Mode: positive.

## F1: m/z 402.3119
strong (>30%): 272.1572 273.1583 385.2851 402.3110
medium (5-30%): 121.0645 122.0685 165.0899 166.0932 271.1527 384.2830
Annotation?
Ion formula probably C24H40N3O2+. It comes off at 1.1 min.

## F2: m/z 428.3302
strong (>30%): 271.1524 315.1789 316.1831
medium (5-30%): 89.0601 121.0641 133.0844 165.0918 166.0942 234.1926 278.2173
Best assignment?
By mass alone: 165.0918 C10H13O2+, 89.0601 C4H9O2+. It comes off at 1.2 min.

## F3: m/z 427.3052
strong (>30%): 315.1797 [C16H27O6+] 427.3043 [C24H43O6+ (precursor)]
medium (5-30%): 89.0615 121.0653 [C8H9O+] 133.0852 165.0903 [C10H13O2+] 209.1170 [C12H17O3+] 233.1903 [C16H25O+] 277.2154 [C18H29O2+]
weak (<5%): 271.1584
What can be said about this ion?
[M+H]+ of C24H42O6, probably CC(C)(C)CC(C)(C)c1ccc(OCCOCCOCCOCCOCCO)cc1. It comes off at 1.1 min.
Candidates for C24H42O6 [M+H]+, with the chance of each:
71% CC(C)(C)CC(C)(C)c1ccc(OCCOCCOCCOCCOCCO)cc1
29% something else

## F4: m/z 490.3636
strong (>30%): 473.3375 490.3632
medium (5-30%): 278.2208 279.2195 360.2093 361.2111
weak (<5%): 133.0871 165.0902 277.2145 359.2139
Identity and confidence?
Ion formula probably C26H50NO7+. What was isolated is the M+2 isotope of that ion. It comes off at 1.3 min.

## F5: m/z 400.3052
strong (>30%): 271.1541 [C14H23O5+] 383.2795 [C22H39O5+ (loss of NH3)] 400.3063 [C22H42NO5+ (precursor)]
medium (5-30%): 89.0603 121.0649 [C8H9O+] 133.0858 165.0907 [C10H13O2+] 209.1170 [C12H17O3+] 233.1905 277.2153
Best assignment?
[M+NH4]+ of C22H38O5; a weak lead is Triton X-45(n=4), CC(C)(C)CC(C)(C)c1ccc(OCCOCCOCCOCCO)cc1 or something close to it. It comes off at 1.1 min.
Candidates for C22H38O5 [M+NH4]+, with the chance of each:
40% Triton X-45(n=4), CC(C)(C)CC(C)(C)c1ccc(OCCOCCOCCOCCO)cc1
3% CCCCCC(C)(C)c1ccc(OCCOCCOCCOCCO)cc1
57% something else

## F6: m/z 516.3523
strong (>30%): 359.2064 [C18H31O7+] 516.3533 [C27H50NO8+ (precursor)]
medium (5-30%): 121.0645 [C8H9O+] 165.0903 [C10H13O2+] 233.1897 [C16H25O+] 277.2159 [C18H29O2+] 471.3323 [C26H47O7+ (loss of CH3NO)]
weak (<5%): 133.0851 177.1112 209.1163 [C12H17O3+]
Best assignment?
Ion formula probably C27H50NO8+. It comes off at 1.3 min.
Candidates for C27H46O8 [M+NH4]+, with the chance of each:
17% CC(C)(C)CC(C)(C)c1ccc(OCCOCCOCCOCCOCCOCCOC=O)cc1 (in silico)
83% something else

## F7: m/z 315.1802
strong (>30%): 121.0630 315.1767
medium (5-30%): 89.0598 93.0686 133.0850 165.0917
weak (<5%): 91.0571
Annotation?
By mass alone: 165.0917 C10H13O2+, 89.0598 C4H9O2+. Possible markers: 89.0598 (polyethylene glycol unit). It comes off at 1.2 min.

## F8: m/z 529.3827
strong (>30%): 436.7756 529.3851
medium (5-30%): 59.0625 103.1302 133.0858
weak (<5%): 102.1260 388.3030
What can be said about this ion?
Ion formula probably C28H53N2O7+. Another ion of the same compound would help confirm this. It comes off at 1.3 min.

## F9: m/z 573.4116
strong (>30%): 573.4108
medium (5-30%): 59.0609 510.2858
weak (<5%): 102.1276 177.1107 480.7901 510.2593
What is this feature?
Ion formula probably C30H57N2O8+. Another ion of the same compound would help confirm this. It comes off at 1.2 min.

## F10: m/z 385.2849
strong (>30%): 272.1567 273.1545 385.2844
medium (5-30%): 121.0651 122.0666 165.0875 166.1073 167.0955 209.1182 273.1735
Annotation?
Ion formula probably C22H39O5+. What was isolated is the M+2 isotope of that ion. It comes off at 1.3 min.

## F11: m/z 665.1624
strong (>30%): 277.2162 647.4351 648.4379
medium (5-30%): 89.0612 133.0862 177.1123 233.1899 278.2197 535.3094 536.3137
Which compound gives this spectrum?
By mass alone: 133.0862 C6H13O3+. Possible markers: 133.0862 (polyethylene glycol unit). It comes off at 1.1 min.

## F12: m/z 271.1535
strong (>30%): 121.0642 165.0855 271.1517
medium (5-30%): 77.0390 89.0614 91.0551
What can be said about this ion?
By mass alone: 91.0551 C7H7+, 77.0390 C6H5+. Possible markers: 91.0551 (benzyl or tropylium). It comes off at 1.1 min.

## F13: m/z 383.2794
strong (>30%): 271.1537 [C14H23O5+] 383.2774 [C22H39O5+ (precursor)]
medium (5-30%): 121.0652 [C8H9O+] 133.0856 165.0893 209.1172 [C12H17O3+] 233.1888 277.2155 [C18H29O2+]
weak (<5%): 89.0610 177.1134
What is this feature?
[M+H]+ of C22H38O5, probably Triton X-45(n=4), CC(C)(C)CC(C)(C)c1ccc(OCCOCCOCCOCCO)cc1. It comes off at 1.3 min.
Candidates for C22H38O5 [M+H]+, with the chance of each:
75% Triton X-45(n=4), CC(C)(C)CC(C)(C)c1ccc(OCCOCCOCCOCCO)cc1
25% something else

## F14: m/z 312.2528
strong (>30%): 183.1012 [C10H15O3+] 312.2528 [C18H34NO3+ (precursor)]
medium (5-30%): 57.0720 89.0603 121.0642 [C8H9O+] 165.0907 [C10H13O2+]
What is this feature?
[M+NH4]+ of C18H30O3, probably NP-40, CC(C)(C)CC(C)(C)c1ccc(OCCOCCO)cc1. It comes off at 1.2 min.
Candidates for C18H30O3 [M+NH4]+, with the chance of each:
75% NP-40, CC(C)(C)CC(C)(C)c1ccc(OCCOCCO)cc1
25% something else

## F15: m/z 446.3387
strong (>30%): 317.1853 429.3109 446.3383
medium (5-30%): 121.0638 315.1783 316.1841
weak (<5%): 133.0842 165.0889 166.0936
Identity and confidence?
Formula candidates: C26H44N3O3+ (score 0.26, explains 65%). It comes off at 1.3 min.

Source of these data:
Source: Rattus norvegicus
Material: isolated skeletal muscle mitochondria (gastrocnemius)
Strain: low capacity runner (LCR)
Treatment: rest (no exercise)
Method: positive mode
Data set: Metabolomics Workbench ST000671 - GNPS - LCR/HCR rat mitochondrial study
